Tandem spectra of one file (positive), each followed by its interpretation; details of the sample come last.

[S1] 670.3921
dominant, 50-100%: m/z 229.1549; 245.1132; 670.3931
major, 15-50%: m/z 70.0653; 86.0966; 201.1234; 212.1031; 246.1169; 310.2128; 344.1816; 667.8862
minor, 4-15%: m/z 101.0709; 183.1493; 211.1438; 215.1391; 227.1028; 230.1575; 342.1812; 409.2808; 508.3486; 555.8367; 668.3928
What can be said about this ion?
Fragments with one fitting formula: 101.0709 C4H9N2O+, 86.0966 C5H12N+, 70.0653 C4H8N+. Observed at 438 s.

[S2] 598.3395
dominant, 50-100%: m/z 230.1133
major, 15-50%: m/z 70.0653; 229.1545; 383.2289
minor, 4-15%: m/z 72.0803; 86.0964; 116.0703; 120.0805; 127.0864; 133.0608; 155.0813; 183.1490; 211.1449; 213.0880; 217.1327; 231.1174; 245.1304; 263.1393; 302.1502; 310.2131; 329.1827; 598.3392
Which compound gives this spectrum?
Fragments with one fitting formula: 116.0703 C5H10NO2+, 86.0964 C5H12N+, 70.0653 C4H8N+. Observed at 438 s.

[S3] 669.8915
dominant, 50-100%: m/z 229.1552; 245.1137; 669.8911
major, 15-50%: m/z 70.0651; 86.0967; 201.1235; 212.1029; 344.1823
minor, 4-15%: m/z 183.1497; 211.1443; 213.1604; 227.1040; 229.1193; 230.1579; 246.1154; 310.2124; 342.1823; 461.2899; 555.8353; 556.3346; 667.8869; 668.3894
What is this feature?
Fragments with one fitting formula: 86.0967 C5H12N+, 70.0651 C4H8N+. Observed at 439 s.

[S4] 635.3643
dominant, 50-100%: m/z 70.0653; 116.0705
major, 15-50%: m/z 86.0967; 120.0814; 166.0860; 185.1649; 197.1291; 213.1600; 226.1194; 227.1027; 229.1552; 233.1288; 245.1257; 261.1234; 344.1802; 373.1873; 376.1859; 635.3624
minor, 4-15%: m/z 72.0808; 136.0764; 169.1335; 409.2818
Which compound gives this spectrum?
Fragments with one fitting formula: 136.0764 C8H10NO+, 116.0705 C5H10NO2+, 86.0967 C5H12N+, 72.0808 C4H10N+, 70.0653 C4H8N+. Observed at 439 s.

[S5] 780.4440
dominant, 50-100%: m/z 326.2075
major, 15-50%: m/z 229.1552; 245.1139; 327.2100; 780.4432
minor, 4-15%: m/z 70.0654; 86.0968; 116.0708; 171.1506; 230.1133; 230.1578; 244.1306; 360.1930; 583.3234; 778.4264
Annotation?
Fragments with one fitting formula: 86.0968 C5H12N+, 70.0654 C4H8N+. Observed at 440 s.

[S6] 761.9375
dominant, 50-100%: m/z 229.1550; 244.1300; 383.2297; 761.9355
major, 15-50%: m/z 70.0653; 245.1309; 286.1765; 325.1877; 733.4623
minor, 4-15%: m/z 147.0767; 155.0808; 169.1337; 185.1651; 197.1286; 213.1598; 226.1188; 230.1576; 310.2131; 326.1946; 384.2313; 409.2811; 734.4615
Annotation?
Fragments with one fitting formula: 70.0653 C4H8N+. Observed at 444 s.

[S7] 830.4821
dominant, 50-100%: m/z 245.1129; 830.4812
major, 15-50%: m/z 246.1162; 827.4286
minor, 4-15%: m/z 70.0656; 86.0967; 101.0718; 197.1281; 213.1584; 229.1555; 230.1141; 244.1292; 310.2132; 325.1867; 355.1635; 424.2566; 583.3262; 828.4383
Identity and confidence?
Fragments with one fitting formula: 101.0718 C4H9N2O+, 86.0967 C5H12N+, 70.0656 C4H8N+. Observed at 444 s.

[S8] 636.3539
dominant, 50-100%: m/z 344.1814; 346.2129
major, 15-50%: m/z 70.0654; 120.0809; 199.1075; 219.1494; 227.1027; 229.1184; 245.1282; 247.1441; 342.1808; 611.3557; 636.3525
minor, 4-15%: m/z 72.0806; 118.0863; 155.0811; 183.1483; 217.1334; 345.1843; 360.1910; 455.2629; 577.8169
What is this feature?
Fragments with one fitting formula: 118.0863 C5H12NO2+, 72.0806 C4H10N+, 70.0654 C4H8N+. Observed at 445 s.

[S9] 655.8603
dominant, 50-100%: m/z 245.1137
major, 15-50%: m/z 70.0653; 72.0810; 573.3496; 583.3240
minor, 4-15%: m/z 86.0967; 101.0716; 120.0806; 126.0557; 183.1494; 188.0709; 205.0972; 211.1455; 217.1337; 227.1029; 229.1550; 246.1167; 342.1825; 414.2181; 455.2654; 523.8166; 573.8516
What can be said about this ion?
Fragments with one fitting formula: 101.0716 C4H9N2O+, 86.0967 C5H12N+, 72.0810 C4H10N+, 70.0653 C4H8N+. Observed at 446 s.

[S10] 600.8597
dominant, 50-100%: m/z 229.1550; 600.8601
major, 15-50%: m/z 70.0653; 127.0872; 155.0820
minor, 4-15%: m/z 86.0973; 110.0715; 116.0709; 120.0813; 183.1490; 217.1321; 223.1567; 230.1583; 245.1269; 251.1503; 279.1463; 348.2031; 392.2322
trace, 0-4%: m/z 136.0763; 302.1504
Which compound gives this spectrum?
Fragments with one fitting formula: 127.0872 C6H11N2O+, 116.0709 C5H10NO2+, 86.0973 C5H12N+, 70.0653 C4H8N+. Observed at 450 s.

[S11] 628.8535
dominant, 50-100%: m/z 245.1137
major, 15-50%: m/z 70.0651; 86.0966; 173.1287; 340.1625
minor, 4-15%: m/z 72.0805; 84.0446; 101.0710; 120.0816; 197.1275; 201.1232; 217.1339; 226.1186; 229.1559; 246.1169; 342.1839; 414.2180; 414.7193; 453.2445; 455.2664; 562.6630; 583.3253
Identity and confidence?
Fragments with one fitting formula: 101.0710 C4H9N2O+, 86.0966 C5H12N+, 84.0446 C4H6NO+, 72.0805 C4H10N+, 70.0651 C4H8N+. Observed at 453 s.

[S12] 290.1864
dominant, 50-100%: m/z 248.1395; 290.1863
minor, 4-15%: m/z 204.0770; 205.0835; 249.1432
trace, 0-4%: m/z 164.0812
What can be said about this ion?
C16H24N3O2+; most likely C16H23N3O2 as [M+H]+. No structure assigned. Observed at 454 s.
Peaks: 290.1863 = C16H24N3O2+ precursor | 248.1395 = C13H18N3O2+ (C3H6 lost) | 204.0770 = C10H10N3O2+ (C6H14 lost) | 164.0812 = C8H10N3O+ (C8H14O lost)

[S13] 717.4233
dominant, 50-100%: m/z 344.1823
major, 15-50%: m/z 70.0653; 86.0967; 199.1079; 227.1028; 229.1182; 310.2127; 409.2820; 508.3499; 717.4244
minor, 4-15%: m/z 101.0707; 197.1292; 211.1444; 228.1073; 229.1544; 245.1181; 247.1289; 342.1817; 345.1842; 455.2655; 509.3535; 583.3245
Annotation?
Fragments with one fitting formula: 101.0707 C4H9N2O+, 86.0967 C5H12N+, 70.0653 C4H8N+. Observed at 459 s.

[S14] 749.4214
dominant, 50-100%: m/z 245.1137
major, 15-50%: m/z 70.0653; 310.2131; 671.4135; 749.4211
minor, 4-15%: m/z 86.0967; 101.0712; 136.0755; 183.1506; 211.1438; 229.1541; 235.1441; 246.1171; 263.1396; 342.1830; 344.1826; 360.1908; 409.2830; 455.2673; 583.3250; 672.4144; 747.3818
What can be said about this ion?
Fragments with one fitting formula: 101.0712 C4H9N2O+, 86.0967 C5H12N+, 70.0653 C4H8N+. Observed at 459 s.

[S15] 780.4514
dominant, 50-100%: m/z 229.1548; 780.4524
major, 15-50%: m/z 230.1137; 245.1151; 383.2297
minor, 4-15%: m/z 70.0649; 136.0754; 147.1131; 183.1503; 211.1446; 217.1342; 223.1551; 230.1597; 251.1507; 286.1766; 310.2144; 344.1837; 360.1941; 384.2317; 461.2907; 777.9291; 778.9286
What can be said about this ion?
Fragments with one fitting formula: 147.1131 C6H15N2O2+, 70.0649 C4H8N+. Observed at 460 s.

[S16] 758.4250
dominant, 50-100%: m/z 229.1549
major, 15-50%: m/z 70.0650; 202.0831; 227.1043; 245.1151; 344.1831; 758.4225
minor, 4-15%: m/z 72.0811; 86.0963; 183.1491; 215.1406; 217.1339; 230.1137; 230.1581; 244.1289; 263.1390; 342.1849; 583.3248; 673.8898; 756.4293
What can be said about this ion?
Fragments with one fitting formula: 86.0963 C5H12N+, 72.0811 C4H10N+, 70.0650 C4H8N+. Observed at 460 s.

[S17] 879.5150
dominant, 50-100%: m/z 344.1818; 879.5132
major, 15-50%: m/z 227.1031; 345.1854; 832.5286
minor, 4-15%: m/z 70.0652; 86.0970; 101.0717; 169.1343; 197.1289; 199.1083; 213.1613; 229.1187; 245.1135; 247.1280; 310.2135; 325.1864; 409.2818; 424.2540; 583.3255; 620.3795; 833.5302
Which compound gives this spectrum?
Fragments with one fitting formula: 169.1343 C9H17N2O+, 70.0652 C4H8N+. Observed at 462 s.

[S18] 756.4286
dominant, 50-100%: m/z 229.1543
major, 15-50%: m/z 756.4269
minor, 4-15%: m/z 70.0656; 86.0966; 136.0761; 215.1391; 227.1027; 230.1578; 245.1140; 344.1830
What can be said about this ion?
Fragments with one fitting formula: 136.0761 C8H10NO+, 86.0966 C5H12N+, 70.0656 C4H8N+. Formula candidates: C37H62N3O13+, score 0.10. Observed at 462 s.

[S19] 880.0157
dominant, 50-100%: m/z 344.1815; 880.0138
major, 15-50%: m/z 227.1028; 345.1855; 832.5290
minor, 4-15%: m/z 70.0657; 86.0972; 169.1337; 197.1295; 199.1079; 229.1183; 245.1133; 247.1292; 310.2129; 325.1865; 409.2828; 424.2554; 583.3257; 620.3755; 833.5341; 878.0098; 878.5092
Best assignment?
Fragments with one fitting formula: 86.0972 C5H12N+, 70.0657 C4H8N+. Observed at 464 s.

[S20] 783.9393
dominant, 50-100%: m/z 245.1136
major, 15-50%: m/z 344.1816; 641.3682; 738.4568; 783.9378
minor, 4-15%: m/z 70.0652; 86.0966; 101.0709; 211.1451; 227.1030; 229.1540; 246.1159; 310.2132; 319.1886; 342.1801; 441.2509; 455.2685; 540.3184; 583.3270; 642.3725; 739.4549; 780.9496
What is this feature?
Fragments with one fitting formula: 101.0709 C4H9N2O+, 86.0966 C5H12N+, 70.0652 C4H8N+. Observed at 472 s.

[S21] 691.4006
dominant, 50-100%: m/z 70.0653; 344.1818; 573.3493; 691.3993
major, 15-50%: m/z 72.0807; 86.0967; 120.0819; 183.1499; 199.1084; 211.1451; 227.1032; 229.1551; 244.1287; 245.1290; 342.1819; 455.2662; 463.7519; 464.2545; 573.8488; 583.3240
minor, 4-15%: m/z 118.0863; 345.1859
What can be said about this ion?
Fragments with one fitting formula: 118.0863 C5H12NO2+, 86.0967 C5H12N+, 72.0807 C4H10N+, 70.0653 C4H8N+. Observed at 474 s.

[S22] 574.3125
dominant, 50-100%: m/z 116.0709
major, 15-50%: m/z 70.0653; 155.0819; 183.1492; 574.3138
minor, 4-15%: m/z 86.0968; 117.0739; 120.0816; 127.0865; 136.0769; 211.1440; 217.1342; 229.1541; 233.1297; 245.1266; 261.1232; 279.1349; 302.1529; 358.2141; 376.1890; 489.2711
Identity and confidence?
Fragments with one fitting formula: 116.0709 C5H10NO2+, 86.0968 C5H12N+, 70.0653 C4H8N+. Observed at 476 s.

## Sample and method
MS platform: impact
Run details: treatment: untreated control; medium: LB; run type: medium control
Project: Burkholderia trimethoprim LB
Tags: Burkholderia, Trimethoprim
